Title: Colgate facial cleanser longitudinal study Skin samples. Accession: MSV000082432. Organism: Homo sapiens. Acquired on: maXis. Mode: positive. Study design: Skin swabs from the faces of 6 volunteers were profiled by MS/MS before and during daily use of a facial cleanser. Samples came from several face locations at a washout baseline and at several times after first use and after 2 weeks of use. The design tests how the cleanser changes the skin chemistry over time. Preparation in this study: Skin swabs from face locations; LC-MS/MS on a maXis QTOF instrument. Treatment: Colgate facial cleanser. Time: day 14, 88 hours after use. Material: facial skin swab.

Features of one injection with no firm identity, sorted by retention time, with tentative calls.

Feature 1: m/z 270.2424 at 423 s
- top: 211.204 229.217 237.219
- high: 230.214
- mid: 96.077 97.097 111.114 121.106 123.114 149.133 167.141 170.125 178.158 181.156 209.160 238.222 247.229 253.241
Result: Ion formula C16H32NO2+; adduct and structure open.

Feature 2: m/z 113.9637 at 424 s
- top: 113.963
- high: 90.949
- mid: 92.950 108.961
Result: Reads as inorganic or metal-containing ion. A better scan would help confirm this.

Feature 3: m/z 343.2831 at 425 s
- top: 251.237 [C17H31O+ loss of C3H8O3]
- high: 233.226 [C17H29+] 325.273 [C20H37O3+ loss of H2O] 343.284 [precursor]
- mid: 107.088 109.104 121.100 [C9H13+] 123.116 [C9H15+] 135.117 [C10H15+] 149.128 151.148 [C11H19+] 163.073 163.145 234.228 252.240 269.243 326.276 341.147
Result: Ion C20H39O4+, likely [M+H]+ of C20H38O4; structure open. Likely class: Glycerolipids.

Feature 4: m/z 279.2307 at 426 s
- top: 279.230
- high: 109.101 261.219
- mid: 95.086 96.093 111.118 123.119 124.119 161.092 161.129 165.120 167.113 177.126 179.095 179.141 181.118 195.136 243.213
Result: Ion formula C18H31O2+; adduct and structure open.

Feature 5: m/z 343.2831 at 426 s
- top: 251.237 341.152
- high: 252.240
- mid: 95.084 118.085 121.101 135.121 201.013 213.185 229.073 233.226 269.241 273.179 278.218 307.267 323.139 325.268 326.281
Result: A weak lead: MG 17:1, C20H38O4, [M+H]+.

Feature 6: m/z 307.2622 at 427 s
- top: 307.263 [precursor]
- high: 261.222 [C18H29O+ loss of C2H6O]
- mid: 95.087 [C7H11+] 107.086 [C8H11+] 109.100 [C8H13+] 123.116 [C9H15+] 131.085 [C10H11+] 137.131 151.145 163.109 173.132 177.129 179.137 223.172 237.182 243.208 244.209 251.199 [C16H27O2+ loss of C4H8]
Result: A weak lead: FA 18:3 ethyl ester, C20H34O2, [M+H]+. A better scan would help confirm this.

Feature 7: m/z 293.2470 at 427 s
- top: 261.221 [C18H29O+ loss of CH4O] 293.246 [precursor]
- high: 93.071 [C7H9+] 219.209 [C16H27+ loss of C3H6O2] 243.211 [C18H27+ loss of CH6O2]
- mid: 95.087 107.087 [C8H11+] 149.094 167.107 [C10H15O2+] 168.112 177.121 181.122 [C11H17O2+] 195.140 220.213 233.226 [C17H29+ loss of C2H4O2] 244.216 262.222 263.237 [C18H31O+ loss of CH2O]
Result: Ion formula C19H33O2+; adduct and structure open.

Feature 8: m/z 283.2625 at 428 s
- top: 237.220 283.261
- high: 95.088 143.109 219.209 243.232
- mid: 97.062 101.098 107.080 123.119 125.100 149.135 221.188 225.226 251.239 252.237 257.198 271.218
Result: A weak lead: FA 16:1 ethyl ester, C18H34O2, [M+H]+.
